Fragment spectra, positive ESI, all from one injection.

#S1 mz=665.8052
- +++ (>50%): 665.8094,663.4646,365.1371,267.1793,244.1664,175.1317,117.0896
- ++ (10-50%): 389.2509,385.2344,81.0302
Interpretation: Likely inorganic or metal-containing ion. A better scan would help confirm this. Confidence 0.70. Elutes at 9.9 min.

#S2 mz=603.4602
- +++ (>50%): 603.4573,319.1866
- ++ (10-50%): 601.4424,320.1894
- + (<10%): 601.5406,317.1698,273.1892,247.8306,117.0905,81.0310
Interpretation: Ion formula probably C35H64NaO6+. Confidence 0.56. Elutes at 9.3 min.
Ranked candidates for C35H64O6 [M+Na]+: 4% Longifolicin, CCCCCCCCCCCCCCC(O)C1CCC(C(O)CCC(O)CCCCCCCC2=CC(C)OC2=O)O1; 4% Murisolin, CCCCCCCCCCCCC(O)C1CCC(C(O)CCCCCCCCCCC(O)CC2=CC(C)OC2=O)O1; 3% Corossoline, CCCCCCCCCCCCC(O)C1CCC(C(O)CCCCC(O)CCCCCCCC2=CC(C)OC2=O)O1; 89% other
Annotated peaks: 603.4573 C35H64NaO6+ precursor; 319.1866 C17H28NaO4+; 117.0905 C6H13O2+; 81.0310 C3H6NaO+

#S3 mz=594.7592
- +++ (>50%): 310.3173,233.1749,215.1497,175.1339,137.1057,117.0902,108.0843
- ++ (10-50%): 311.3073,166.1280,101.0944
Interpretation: No confident formula. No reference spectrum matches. Elutes at 9.4 min.

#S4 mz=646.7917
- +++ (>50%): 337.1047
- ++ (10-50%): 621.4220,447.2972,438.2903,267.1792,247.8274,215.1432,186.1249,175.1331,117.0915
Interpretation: Small ions: 117.0915 C6H13O2+. No confident formula. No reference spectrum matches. Elutes at 9.8 min.

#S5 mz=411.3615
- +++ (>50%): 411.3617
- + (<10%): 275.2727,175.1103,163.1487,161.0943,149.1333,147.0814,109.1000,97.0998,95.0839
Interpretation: Ion formula C29H47O+; adduct and structure open. Elutes at 9.6 min.

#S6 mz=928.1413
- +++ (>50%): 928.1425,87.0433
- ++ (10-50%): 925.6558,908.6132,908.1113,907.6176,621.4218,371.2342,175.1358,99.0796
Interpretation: Small ions: 87.0433 C4H7O2+. No confident formula. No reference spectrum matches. Elutes at 9.7 min.

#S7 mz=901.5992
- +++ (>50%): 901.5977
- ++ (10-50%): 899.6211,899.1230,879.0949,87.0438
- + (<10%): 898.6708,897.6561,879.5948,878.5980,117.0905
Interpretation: Small ions: 87.0438 C4H7O2+. No confident formula. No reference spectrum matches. Elutes at 9.6 min.

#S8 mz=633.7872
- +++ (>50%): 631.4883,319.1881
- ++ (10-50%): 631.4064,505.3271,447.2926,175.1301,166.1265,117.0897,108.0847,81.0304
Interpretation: No confident formula. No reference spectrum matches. Elutes at 9.8 min.

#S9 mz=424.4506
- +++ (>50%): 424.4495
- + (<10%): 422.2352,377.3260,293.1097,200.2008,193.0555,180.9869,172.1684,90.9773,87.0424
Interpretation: Ion formula probably C28H58NO+. Elutes at 10.0 min.

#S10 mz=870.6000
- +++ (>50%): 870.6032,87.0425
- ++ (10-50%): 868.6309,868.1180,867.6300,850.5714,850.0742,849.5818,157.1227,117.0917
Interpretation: Small ions: 157.1227 C9H17O2+, 117.0917 C6H13O2+. No confident formula. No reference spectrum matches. Elutes at 9.4 min.

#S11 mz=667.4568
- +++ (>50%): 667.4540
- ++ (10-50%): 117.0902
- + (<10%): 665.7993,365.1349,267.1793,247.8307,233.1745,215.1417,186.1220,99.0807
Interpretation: Small ions: 99.0807 C6H11O+. No confident formula. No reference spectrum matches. Elutes at 9.9 min.

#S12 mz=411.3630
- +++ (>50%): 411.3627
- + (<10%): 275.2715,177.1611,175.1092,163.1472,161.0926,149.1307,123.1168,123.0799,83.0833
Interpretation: Ion formula probably C29H47O+. Elutes at 9.7 min.

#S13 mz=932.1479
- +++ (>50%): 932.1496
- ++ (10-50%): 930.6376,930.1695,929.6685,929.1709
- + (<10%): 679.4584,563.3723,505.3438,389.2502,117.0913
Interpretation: Small ions: 117.0913 C6H13O2+. No confident formula. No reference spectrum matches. Elutes at 9.5 min.

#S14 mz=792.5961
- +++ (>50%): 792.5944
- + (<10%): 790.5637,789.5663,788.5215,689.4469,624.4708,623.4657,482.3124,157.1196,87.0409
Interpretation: Ion formula probably C44H83NNaO9+. Another ion of the same compound would help confirm this. Elutes at 9.7 min.

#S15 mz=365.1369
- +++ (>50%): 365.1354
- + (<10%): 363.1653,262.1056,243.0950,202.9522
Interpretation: Ion formula probably C20H22NaO5+. A better scan would help confirm this. Elutes at 9.5 min.

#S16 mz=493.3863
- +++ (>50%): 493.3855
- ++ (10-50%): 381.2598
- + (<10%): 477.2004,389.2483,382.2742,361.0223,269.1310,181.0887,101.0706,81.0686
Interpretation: Ion formula probably C28H54NaO5+. A better scan would help confirm this. Elutes at 9.5 min.

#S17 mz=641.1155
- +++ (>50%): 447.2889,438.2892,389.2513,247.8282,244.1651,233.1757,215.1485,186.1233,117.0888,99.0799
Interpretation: Ion formula probably C30H25O16+. A better scan would help confirm this. Some main peaks are unassigned, so the spectrum may be mixed. Elutes at 9.8 min.

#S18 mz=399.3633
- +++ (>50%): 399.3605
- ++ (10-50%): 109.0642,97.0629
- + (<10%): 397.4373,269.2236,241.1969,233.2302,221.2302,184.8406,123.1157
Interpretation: Ion formula C28H47O+; adduct and structure open. A better scan would help confirm this. Elutes at 9.6 min.

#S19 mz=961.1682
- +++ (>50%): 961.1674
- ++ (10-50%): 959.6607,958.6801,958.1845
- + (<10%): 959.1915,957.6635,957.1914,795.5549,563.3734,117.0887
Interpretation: No confident formula. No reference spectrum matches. Elutes at 9.7 min.

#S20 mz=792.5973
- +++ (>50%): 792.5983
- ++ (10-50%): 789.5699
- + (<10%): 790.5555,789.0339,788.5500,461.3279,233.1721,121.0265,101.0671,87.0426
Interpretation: Ion formula C44H83NNaO9+; adduct and structure open. Another ion of the same compound would help confirm this. Elutes at 9.6 min.

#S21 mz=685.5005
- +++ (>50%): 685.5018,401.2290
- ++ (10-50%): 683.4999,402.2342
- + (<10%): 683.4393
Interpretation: Ion formula probably C40H70NaO7+. Confidence 0.64. Elutes at 9.5 min.
Annotated peaks: 685.5018 C40H70NaO7+ precursor; 401.2290 C22H34NaO5+

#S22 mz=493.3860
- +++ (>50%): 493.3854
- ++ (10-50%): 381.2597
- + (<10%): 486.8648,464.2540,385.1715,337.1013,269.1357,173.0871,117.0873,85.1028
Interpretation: Ion formula probably C28H54NaO5+. A better scan would help confirm this. Elutes at 9.5 min.

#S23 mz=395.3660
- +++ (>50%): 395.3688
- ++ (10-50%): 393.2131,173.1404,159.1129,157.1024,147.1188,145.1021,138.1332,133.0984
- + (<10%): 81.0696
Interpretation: Ion formula probably C29H47+. A better scan would help confirm this. Elutes at 9.3 min.

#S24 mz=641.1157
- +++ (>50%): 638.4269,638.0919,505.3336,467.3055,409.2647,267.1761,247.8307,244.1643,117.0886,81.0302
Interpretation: Ion formula probably C30H25O16+. A better scan would help confirm this. Some main peaks are unassigned, so the spectrum may be mixed. Elutes at 9.8 min.

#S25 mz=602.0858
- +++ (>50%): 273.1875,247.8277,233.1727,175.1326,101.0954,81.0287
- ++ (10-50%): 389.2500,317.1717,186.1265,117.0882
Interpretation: No confident formula. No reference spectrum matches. Elutes at 9.4 min.

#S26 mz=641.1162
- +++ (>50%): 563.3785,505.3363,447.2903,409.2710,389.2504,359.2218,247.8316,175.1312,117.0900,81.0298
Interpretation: Ion formula probably C30H25O16+. A better scan would help confirm this. Some main peaks are unassigned, so the spectrum may be mixed. Elutes at 9.8 min.

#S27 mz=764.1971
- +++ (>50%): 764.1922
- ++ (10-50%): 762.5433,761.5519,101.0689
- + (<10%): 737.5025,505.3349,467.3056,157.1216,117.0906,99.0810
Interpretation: Small ions: 99.0810 C6H11O+. No confident formula. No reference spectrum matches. Elutes at 9.5 min.

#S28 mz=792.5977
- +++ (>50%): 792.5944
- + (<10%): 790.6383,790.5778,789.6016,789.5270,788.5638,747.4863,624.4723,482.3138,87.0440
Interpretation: Ion formula C44H83NNaO9+; adduct and structure open. Another ion of the same compound would help confirm this. Elutes at 9.7 min.

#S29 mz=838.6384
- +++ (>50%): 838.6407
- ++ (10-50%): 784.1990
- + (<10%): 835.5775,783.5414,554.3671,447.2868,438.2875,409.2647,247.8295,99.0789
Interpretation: Ion formula probably C46H89NNaO10+. Another ion of the same compound would help confirm this. Elutes at 9.9 min.

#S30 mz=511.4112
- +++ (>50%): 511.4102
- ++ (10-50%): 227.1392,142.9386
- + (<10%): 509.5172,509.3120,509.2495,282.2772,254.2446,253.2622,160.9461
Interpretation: No confident formula. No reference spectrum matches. Elutes at 9.8 min.

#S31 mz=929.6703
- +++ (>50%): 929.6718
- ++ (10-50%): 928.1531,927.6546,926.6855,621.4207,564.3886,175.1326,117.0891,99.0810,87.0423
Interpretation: Small ions: 99.0810 C6H11O+. No confident formula. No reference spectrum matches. Elutes at 9.5 min.

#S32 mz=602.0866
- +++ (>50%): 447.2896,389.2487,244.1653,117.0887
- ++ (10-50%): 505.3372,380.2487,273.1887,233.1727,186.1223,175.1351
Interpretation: No confident formula. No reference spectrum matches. Elutes at 9.4 min.

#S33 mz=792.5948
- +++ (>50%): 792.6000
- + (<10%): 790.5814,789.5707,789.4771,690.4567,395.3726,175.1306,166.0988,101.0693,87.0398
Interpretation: Ion formula C44H83NNaO9+; adduct and structure open. Another ion of the same compound would help confirm this. Elutes at 9.6 min.

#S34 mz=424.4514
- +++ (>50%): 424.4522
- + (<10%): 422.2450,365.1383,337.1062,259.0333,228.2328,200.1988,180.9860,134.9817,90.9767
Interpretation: Ion formula probably C28H58NO+. A better scan would help confirm this. Elutes at 9.9 min.

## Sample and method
Organism: Homo sapiens
MS platform: maXis
Preparation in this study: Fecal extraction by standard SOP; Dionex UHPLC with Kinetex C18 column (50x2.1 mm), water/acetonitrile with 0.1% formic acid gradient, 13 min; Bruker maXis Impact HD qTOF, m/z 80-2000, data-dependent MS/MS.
Material: feces
Title: Danone fermentation study
Keywords: fecal, fermentation, fermented foods
